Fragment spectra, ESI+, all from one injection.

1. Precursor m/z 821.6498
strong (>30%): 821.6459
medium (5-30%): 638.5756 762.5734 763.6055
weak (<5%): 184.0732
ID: Likely the lipid SM 41:2;O2 (C46H91N2O6P, [M+Na]+). (p = 0.90). tR 472 s.
Peak formulas, by exact mass: 821.6459: precursor; 763.6055: C43H85N2NaO5P+ loss of C3H6O; 762.5734: C43H82NNaO6P+ loss of C3H9N

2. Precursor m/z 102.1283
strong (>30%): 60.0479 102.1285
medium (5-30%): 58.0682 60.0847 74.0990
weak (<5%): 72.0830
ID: Tentative composition C6H16N+. Some main peaks are unassigned, so the spectrum may be mixed. tR 473 s.

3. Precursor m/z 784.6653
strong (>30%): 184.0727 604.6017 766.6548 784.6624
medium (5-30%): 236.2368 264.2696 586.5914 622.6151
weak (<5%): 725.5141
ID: Mass differences fit H2O to 766.6548, C6H12O6 to 604.6017. tR 476 s.

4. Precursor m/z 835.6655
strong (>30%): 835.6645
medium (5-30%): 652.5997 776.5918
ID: C47H93N2NaO6P+; most likely C47H93N2O6P as [M+Na]+. No structure assigned. (p = 0.75). tR 477 s.
Peak formulas, by exact mass: 835.6645: precursor; 776.5918: C44H84NNaO6P+ loss of C3H9N

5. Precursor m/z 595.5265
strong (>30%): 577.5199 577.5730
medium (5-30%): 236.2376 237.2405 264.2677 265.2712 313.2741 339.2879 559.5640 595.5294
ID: Ion formula C37H71O5+; adduct and structure open. Some main peaks are unassigned, so the spectrum may be mixed. tR 478 s.

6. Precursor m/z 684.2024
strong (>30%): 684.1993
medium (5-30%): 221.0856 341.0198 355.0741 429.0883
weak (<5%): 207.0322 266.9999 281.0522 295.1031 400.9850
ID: Likely siloxane background ion. (p = 0.95). tR 482 s.

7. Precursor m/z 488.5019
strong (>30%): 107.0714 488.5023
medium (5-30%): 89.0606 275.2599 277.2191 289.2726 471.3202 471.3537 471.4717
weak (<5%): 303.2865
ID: Tentative composition C30H66NO3+. (p = 0.63). tR 483 s.
Peak formulas, by exact mass: 488.5023: precursor; 289.2726: C17H37O3+; 275.2599: C16H35O3+; 107.0714: C4H11O3+
Candidates for C30H62O3 [M+NH4]+, with the chance of each: 1-[2-(2-tridecoxyethoxy)ethoxy]tridecane, CCCCCCCCCCCCCOCCOCCOCCCCCCCCCCCCC (0.18); CCCCCCCCCCCCCCCCCCCCCCCCCCOCCOCCO (in silico) (0.09); 1-[2-(2-dodecoxyethoxy)ethoxy]tetradecane, CCCCCCCCCCCCCCOCCOCCOCCCCCCCCCCCC (0.03); not listed (0.70)

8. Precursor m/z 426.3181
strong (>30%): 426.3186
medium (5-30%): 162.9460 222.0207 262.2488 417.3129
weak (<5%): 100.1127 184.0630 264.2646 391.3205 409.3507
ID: Mass differences fit C6H10O5 to 264.2646. Fragments with one fitting formula: 100.1127 C6H14N+. tR 486 s.

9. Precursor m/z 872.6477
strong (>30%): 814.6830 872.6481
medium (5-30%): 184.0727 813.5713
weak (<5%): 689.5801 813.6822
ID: Ion formula C50H92NNaO7P+; adduct and structure open. tR 487 s.

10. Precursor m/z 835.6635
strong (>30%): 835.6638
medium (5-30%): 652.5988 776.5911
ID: C47H93N2NaO6P+; most likely C47H93N2O6P as [M+Na]+. No structure assigned. (p = 0.75). tR 490 s.
Peak formulas, by exact mass: 835.6638: precursor; 776.5911: C44H84NNaO6P+ loss of C3H9N

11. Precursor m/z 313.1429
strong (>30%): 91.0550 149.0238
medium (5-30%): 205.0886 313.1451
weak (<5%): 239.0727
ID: Likely Benzyl butyl phthalate, CCCCOC(=O)c1ccccc1C(=O)OCc1ccccc1 or a close isomer (C19H20O4, [M+H]+). Likely class: Benzene and substituted derivatives. (p = 0.81). tR 490 s.
Peak formulas, by exact mass: 313.1451: precursor; 149.0238: C8H5O3+; 91.0550: C7H7+
Candidates for C19H20O4 [M+H]+, with the chance of each: Benzyl butyl phthalate, CCCCOC(=O)c1ccccc1C(=O)OCc1ccccc1 (0.45); not listed (0.55)

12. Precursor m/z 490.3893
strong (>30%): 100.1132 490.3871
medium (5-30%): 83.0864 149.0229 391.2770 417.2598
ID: C30H52NO4+; most likely C30H51NO4 as [M+H]+. No structure assigned. (p = 0.87). tR 491 s.
Peak formulas, by exact mass: 490.3871: precursor; 149.0229: C8H5O3+; 100.1132: C6H14N+; 83.0864: C6H11+

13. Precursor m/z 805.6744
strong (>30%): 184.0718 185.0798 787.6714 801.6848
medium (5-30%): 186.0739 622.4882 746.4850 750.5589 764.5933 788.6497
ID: Mass differences fit NH3 to 788.6497. tR 492 s.

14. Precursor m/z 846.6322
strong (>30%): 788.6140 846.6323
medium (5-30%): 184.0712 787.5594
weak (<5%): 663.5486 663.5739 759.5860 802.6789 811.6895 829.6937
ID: C48H90NNaO7P+; most likely C48H90NO7P as [M+Na]+. No structure assigned. (p = 0.86). tR 492 s.
Peak formulas, by exact mass: 846.6323: precursor; 788.6140: C48H85O6P+•; 787.5594: C45H81NaO7P+ loss of C3H9N

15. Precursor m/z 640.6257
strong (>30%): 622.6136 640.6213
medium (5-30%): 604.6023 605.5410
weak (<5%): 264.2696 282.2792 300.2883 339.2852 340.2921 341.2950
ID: A weak lead: Cer 40:0;O3, C40H81NO4, [M+H]+. (p = 0.67). tR 493 s.
Peak formulas, by exact mass: 640.6213: precursor; 622.6136: C40H80NO3+ loss of H2O; 604.6023: C40H78NO2+ loss of 2 H2O; 300.2883: C18H38NO2+; 282.2792: C18H36NO+; 264.2696: C18H34N+

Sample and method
Run type: pooled QC
Method: positive mode
Study: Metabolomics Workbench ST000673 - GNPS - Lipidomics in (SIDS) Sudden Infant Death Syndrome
